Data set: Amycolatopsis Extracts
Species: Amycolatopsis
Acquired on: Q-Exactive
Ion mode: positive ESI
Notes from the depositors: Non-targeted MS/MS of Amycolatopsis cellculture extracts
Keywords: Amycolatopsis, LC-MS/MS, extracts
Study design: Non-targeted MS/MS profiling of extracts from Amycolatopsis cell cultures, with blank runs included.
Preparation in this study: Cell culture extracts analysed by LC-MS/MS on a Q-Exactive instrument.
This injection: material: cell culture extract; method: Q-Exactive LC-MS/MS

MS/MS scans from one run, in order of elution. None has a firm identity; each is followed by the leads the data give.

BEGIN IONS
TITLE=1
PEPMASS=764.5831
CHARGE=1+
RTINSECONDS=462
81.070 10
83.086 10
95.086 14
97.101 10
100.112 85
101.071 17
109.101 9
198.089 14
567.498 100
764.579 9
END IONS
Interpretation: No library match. No formula scored well. By mass alone: 109.101 C8H13+, 101.071 C4H9N2O+, 100.112 C6H14N+, 97.101 C7H13+, 95.086 C7H11+, 83.086 C6H11+, 81.070 C6H9+.

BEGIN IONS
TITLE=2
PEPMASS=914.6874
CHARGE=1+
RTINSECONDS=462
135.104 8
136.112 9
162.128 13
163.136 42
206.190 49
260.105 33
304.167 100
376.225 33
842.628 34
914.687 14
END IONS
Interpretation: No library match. No formula scored well. By mass alone: 162.128 C11H16N+, 136.112 C9H14N+.

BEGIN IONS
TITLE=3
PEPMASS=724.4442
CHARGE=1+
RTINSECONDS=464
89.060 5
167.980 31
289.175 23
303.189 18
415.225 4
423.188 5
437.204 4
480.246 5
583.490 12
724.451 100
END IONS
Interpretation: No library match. No formula scored well. By mass alone: 89.060 C4H9O2+. Commonly read as 89.060 (polyethylene glycol unit), though other structures fit.

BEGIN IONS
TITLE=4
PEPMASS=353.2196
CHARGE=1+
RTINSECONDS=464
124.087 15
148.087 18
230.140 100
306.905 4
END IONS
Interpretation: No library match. Tentative formulas, best first: C17H29N4O4+ 0.09. By mass alone: 148.087 C8H10N3+, 124.087 C6H10N3+.

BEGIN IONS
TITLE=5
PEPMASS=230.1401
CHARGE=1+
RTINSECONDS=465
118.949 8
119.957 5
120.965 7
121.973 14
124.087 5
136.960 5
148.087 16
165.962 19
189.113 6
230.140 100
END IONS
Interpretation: Tentative composition C12H16N5+. A better scan would help confirm this.
